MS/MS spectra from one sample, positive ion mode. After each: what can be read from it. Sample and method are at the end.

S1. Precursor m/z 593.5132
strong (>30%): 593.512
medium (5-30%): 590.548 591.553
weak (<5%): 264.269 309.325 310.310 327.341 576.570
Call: Likely inorganic or metal-containing ion. (p = 0.80). Retention 709 s.

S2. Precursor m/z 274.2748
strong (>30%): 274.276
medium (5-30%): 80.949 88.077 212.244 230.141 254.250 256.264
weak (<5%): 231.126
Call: Likely formula C16H35NO2 ([M+H]+, ion C16H36NO2+). Retention 655 s.

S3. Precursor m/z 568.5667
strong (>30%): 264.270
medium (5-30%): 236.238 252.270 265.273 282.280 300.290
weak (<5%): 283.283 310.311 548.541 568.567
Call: Tentative composition C36H74NO3+. A better scan would help confirm this. (p = 0.80). Retention 683 s.
Fragment ions: 236.238 = C16H30N+ | 252.270 = C17H34N+ | 264.270 = C18H34N+ | 282.280 = C18H36NO+ | 300.290 = C18H38NO2+ | 568.567 = C36H74NO3+ precursor

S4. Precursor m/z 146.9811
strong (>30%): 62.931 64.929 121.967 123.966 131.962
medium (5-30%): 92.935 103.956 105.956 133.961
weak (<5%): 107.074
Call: Likely inorganic or metal-containing ion. (p = 0.80). Retention 669 s.

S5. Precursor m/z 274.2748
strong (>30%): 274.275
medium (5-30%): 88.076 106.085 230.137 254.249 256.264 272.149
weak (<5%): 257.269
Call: Likely formula C16H35NO2 ([M+H]+, ion C16H36NO2+). Retention 692 s.

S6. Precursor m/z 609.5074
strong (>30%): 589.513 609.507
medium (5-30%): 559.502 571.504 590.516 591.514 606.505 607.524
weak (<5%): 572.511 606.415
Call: Likely inorganic or metal-containing ion. (p = 0.80). Retention 667 s.

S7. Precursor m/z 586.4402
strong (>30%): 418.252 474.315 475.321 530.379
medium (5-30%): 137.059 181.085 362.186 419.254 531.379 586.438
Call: Likely formula C36H60NO3P ([M+H]+, ion C36H61NO3P+). (p = 0.81). Retention 631 s.
Structure candidates for C36H60NO3P [M+H]+, most likely first: CCCCN(CCCC)P(=O)(Oc1ccc(C(C)(C)C)cc1C(C)(C)C)Oc1ccc(C(C)(C)C)cc1C(C)(C)C (in silico): 11% | CC(C)(C)c1cc(C(C)(C)C)c(OP(N)(=O)Oc2c(C(C)(C)C)cc(C(C)(C)C)cc2C(C)(C)C)c(C(C)(C)C)c1 (in silico): 3% | none of these: 86%
Fragment ions: 418.252 = C24H37NO3P+ loss of C12H24 | 474.315 = C28H45NO3P+ loss of C8H16 | 530.379 = C32H53NO3P+ loss of C4H8 | 586.438 = C36H61NO3P+ precursor

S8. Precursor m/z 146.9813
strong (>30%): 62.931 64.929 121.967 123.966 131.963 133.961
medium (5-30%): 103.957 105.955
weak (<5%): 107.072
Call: Likely inorganic or metal-containing ion. (p = 0.80). Retention 637 s.

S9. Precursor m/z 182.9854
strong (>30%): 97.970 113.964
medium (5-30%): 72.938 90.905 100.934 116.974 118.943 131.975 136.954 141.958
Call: Likely inorganic or metal-containing ion. (p = 0.80). Retention 746 s.

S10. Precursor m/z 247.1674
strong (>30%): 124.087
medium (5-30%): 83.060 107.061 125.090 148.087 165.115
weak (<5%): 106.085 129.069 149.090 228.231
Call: Tentative composition C12H19N6+. (p = 0.74). Retention 727 s.
Fragment ions: 83.060 = C4H7N2+ loss of C8H12N4 | 107.061 = C6H7N2+ loss of C6H12N4 | 124.087 = C6H10N3+ loss of C6H9N3 | 148.087 = C8H10N3+ loss of C4H9N3 | 165.115 = C8H13N4+ loss of C4H6N2

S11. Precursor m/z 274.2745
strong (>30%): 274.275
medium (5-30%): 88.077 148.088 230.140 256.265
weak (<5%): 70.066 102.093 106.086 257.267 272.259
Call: Likely formula C16H35NO2 ([M+H]+, ion C16H36NO2+). Retention 729 s.

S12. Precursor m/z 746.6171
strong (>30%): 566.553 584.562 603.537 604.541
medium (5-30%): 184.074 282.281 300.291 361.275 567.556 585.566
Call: Tentatively the lipid HexCer 36:0;O3 (C42H83NO9, [M+H]+). (p = 0.60). Retention 603 s.
Fragment ions: 282.281 = C18H36NO+ | 300.291 = C18H38NO2+ | 361.275 = C23H37O3+ | 566.553 = C36H72NO3+ loss of C6H12O6 | 584.562 = C36H74NO4+ loss of C6H10O5 | 603.537 = C39H71O4+ loss of C3H13NO5

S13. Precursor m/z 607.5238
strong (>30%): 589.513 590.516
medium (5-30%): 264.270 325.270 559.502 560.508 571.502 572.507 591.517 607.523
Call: Likely inorganic or metal-containing ion. (p = 0.80). Retention 684 s.

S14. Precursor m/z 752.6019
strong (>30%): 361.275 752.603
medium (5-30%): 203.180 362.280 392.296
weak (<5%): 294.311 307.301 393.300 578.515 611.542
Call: Tentatively the lipid HexCer 36:0;O2 (C42H83NO8, [M+Na]+). Another ion of the same compound would help confirm this. (p = 0.55). Retention 637 s.
Fragment ions: 203.180 = C15H23+ | 752.603 = C42H83NNaO8+ precursor

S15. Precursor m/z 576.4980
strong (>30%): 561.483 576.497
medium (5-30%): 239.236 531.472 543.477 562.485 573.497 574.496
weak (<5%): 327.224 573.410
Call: The ion is C34H67NNaO4+. Another ion of the same compound would help confirm this. Retention 623 s.

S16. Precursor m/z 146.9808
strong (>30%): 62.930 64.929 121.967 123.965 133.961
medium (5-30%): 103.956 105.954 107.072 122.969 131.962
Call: Likely inorganic or metal-containing ion. (p = 0.80). Retention 701 s.

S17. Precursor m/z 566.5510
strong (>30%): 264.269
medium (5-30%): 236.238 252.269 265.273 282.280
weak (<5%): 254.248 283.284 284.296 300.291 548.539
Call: Tentatively the lipid Cer 36:1;O2 (C36H71NO3, [M+H]+). (p = 0.66). Retention 686 s.
Fragment ions: 236.238 = C16H30N+ | 252.269 = C17H34N+ | 264.269 = C18H34N+ | 282.280 = C18H36NO+

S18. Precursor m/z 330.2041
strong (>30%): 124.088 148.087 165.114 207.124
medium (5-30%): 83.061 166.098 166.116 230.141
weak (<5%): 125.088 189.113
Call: Low-mass fragments fit 83.061 C4H7N2+. Formula candidates: C15H28N3O5+ 0.30. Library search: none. Retention 730 s.

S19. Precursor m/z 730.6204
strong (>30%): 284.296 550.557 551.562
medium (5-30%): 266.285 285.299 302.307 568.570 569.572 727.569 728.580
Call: Probably HexCer 36:0;O2, C42H83NO8, as [M+H]+. (p = 0.84). Retention 637 s.
Fragment ions: 266.285 = C18H36N+ | 284.296 = C18H38NO+ | 302.307 = C18H40NO2+ | 550.557 = C36H72NO2+ loss of C6H12O6 | 568.570 = C36H74NO3+ loss of C6H10O5 | 569.572 = C40H73O+ loss of C2H11NO7

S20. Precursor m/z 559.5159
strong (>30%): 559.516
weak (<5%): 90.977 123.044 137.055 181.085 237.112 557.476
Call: The ion is C34H68N2NaO2+. Another ion of the same compound would help confirm this. Retention 722 s.

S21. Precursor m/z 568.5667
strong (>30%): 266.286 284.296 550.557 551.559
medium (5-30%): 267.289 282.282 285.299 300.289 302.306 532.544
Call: Probably Cer 36:0;O2, C36H73NO3, as [M+H]+. (p = 0.89). Retention 711 s.
Fragment ions: 266.286 = C18H36N+ | 282.282 = C18H36NO+ | 284.296 = C18H38NO+ | 302.306 = C18H40NO2+ | 550.557 = C36H72NO2+ loss of H2O

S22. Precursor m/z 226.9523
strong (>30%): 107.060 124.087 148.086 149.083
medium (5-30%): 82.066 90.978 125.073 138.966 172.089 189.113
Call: Likely inorganic or metal-containing ion. A better scan would help confirm this. (p = 0.78). Retention 730 s.

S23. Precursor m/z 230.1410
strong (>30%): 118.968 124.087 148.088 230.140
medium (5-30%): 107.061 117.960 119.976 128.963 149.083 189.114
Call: Tentative composition C12H16N5+. A better scan would help confirm this. (p = 0.81). Retention 732 s.
Fragment ions: 107.061 = C6H7N2+ loss of C6H9N3 | 124.087 = C6H10N3+ loss of C6H6N2 | 148.088 = C8H10N3+ loss of C4H6N2 | 149.083 = C7H9N4+ loss of C5H7N | 189.114 = C10H13N4+ loss of C2H3N | 230.140 = C12H16N5+ precursor

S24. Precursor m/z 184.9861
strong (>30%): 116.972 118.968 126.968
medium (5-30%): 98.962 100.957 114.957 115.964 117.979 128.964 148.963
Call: Likely inorganic or metal-containing ion. (p = 0.80). Retention 733 s.

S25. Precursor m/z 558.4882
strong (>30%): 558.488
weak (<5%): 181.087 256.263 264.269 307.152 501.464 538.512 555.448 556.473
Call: The ion is C34H65NNaO3+. Another ion of the same compound would help confirm this. Retention 614 s.

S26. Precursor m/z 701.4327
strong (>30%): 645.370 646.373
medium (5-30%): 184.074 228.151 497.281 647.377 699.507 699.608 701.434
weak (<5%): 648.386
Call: Neutral losses: C4H8 to 645.370. Formula candidates: C42H55F2N4O3+ 0.28. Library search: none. Retention 636 s.

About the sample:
Source: Homo sapiens
Instrument: maXis
Preparation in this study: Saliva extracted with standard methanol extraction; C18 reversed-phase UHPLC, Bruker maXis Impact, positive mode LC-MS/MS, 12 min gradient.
Run details: extract: methanol; time: time point 1; material: saliva; treatment: before tooth brushing
Data set: SEED - Saliva Metabolomics
